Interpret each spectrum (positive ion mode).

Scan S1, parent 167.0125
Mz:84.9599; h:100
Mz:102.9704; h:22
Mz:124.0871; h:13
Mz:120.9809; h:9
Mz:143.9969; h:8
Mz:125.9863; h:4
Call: Probably not a sample metabolite as such: calcium adduct ion, CaC5H7N2O2+. Retention 3.0 min.

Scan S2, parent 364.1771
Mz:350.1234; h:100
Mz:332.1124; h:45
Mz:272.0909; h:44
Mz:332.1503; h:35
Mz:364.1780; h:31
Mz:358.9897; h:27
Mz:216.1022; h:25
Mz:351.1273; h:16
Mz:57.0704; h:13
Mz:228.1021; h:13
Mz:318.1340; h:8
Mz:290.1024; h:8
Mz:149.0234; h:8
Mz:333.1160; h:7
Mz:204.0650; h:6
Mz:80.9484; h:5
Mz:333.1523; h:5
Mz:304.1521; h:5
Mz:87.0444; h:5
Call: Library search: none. No formula scored well. Mass differences fit CH4O to 332.1503. Low-mass fragments fit 57.0704 C4H9+. Retention 2.1 min.

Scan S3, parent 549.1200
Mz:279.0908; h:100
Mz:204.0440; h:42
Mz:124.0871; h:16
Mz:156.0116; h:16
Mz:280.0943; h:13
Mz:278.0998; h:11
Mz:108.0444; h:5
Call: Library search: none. No formula scored well. Low-mass fragments fit 124.0871 C6H10N3+, 108.0444 C6H6NO+. Retention 1.9 min.

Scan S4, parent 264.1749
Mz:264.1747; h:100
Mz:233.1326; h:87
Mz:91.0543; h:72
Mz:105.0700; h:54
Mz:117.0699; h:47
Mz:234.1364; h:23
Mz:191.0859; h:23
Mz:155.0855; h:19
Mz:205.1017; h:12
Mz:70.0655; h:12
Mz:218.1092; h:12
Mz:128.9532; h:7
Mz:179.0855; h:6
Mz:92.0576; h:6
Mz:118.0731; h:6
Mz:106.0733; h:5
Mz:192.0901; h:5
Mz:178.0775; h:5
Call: Peaks explained: 233.1326 C18H17+, 191.0859 C15H11+, 155.0855 C12H11+, 117.0699 C9H9+, 105.0700 C8H9+, 91.0543 C7H7+. [M+H]+ of C19H21N, probably Nortriptyline, CNCCC=C1c2ccccc2CCc2ccccc21. Class: Dibenzocycloheptenes. Retention 2.9 min.
Structure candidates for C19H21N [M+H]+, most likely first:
  Nortriptyline, CNCCC=C1c2ccccc2CCc2ccccc21, p=0.74
  not listed, p=0.26

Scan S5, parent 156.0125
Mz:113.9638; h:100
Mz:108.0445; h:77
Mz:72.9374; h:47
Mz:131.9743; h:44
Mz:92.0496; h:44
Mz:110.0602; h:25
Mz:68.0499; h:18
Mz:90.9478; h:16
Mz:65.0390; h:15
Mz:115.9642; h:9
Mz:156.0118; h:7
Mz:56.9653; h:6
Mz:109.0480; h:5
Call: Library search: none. No formula scored well. Low-mass fragments fit 108.0445 C6H6NO+, 92.0496 C6H6N+, 68.0499 C4H6N+. Retention 2.1 min.

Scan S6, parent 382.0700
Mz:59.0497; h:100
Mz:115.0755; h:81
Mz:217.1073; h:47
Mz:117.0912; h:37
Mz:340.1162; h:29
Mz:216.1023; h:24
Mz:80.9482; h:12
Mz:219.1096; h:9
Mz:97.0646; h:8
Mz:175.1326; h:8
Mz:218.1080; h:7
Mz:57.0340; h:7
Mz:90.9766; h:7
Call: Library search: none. No formula scored well. Low-mass fragments fit 117.0912 C6H13O2+, 115.0755 C6H11O2+, 59.0497 C3H7O+. Retention 2.7 min.

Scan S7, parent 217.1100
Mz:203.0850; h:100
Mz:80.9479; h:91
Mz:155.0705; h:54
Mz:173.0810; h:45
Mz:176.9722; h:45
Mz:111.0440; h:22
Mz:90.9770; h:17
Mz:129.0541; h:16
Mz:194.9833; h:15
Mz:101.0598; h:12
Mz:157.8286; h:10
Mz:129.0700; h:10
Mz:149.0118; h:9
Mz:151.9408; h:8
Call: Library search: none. No formula scored well. Retention 2.9 min.

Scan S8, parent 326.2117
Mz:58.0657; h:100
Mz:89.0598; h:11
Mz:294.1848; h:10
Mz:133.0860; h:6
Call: Best ion formula, uncertain: C21H28NO2+. Retention 2.7 min.

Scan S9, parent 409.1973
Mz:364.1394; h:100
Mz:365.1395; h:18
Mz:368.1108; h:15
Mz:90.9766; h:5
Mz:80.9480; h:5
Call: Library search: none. Tentative formulas, best first: C20H29N2O7+ (43% of fragment height). Mass differences fit C2H7N to 364.1394. Retention 2.5 min.

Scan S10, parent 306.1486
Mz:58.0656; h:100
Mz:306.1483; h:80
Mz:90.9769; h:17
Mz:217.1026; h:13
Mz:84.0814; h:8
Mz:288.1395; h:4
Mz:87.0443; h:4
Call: Best ion formula, uncertain: C20H20NO2+. Another ion of the same compound would help confirm this. Retention 2.4 min.

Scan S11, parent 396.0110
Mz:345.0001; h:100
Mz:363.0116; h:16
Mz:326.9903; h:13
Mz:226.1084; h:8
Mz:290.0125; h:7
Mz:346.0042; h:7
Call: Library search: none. Tentative formulas, best first: C15H11FN3O5S2+ (78% of fragment height). Retention 2.0 min.

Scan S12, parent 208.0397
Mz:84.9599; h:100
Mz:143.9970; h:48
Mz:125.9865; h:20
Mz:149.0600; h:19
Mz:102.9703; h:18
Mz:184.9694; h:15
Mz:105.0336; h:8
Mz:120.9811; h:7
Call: Probably not a sample metabolite as such: calcium adduct ion, CaC7H10N3O2+. This scan alone may not settle the call. Retention 0.9 min.

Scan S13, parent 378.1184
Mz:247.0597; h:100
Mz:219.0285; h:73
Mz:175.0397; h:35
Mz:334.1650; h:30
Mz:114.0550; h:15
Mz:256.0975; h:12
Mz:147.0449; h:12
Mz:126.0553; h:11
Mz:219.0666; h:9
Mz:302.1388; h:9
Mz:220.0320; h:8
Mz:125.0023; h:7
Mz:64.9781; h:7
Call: Best ion formula, uncertain: C18H20NO8+. Retention 1.8 min.

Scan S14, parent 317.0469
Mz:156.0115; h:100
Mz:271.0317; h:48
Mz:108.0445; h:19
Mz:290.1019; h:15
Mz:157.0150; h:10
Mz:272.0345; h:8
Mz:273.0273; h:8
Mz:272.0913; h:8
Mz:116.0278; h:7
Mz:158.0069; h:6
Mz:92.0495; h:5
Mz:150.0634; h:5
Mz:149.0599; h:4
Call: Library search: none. No formula scored well. Low-mass fragments fit 108.0445 C6H6NO+, 92.0495 C6H6N+. Retention 1.9 min.

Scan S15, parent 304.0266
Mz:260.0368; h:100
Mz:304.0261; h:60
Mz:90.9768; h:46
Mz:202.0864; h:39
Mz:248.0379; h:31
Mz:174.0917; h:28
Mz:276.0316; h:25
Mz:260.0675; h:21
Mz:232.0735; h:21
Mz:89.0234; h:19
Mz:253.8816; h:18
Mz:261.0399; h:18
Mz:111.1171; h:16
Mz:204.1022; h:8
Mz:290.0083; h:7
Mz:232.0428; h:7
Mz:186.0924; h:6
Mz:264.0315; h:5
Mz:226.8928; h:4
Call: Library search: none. No formula scored well. Mass differences fit CO to 276.0316, CO2 to 260.0368. Low-mass fragments fit 89.0234 C3H5O3+. Retention 1.0 min.

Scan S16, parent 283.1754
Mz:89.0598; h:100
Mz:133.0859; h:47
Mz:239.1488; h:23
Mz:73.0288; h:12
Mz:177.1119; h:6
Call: Likely Hexaethylene glycol, OCCOCCOCCOCCOCCOCCO or a close isomer (C12H26O7, [M+H]+). Retention 2.7 min.
Structure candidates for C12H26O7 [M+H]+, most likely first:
  Hexaethylene glycol, OCCOCCOCCOCCOCCOCCO, p=0.43
  not listed, p=0.57

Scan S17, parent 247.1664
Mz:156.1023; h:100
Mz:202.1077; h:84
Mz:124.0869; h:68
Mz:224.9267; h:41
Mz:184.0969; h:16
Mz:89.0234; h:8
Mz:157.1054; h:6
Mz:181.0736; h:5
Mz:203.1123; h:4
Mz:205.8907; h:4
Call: The ion at 124.0869 would be the monomer if this is a proton-bound dimer. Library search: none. No formula scored well. Mass differences fit C2H7N to 202.1077, C3H9NO2 to 156.1023. Low-mass fragments fit 156.1023 C8H14NO2+, 124.0869 C6H10N3+, 89.0234 C3H5O3+. Retention 0.9 min.

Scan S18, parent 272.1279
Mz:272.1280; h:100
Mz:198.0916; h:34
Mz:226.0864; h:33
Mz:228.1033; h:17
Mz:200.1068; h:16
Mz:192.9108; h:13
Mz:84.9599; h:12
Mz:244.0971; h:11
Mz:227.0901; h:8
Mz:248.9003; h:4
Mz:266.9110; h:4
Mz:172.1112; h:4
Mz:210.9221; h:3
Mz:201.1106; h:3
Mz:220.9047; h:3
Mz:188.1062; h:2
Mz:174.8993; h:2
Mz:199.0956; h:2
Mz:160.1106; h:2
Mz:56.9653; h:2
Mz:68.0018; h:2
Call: Ion C16H18NO3+, likely [M+H]+ of C16H17NO3; structure open. This scan alone may not settle the call. Retention 1.9 min.

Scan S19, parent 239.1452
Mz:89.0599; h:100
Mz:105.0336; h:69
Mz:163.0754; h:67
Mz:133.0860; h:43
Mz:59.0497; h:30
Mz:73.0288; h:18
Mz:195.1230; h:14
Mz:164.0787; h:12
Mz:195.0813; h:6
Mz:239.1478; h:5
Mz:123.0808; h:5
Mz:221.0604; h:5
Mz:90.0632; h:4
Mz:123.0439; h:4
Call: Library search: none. No formula scored well. Low-mass fragments fit 59.0497 C3H7O+. Retention 2.8 min.

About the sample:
Source: Homo sapiens
Mass spectrometer: Q Exactive
Method: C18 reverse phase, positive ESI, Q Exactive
Extract: ethanol-water (9:1)
Run type: standard
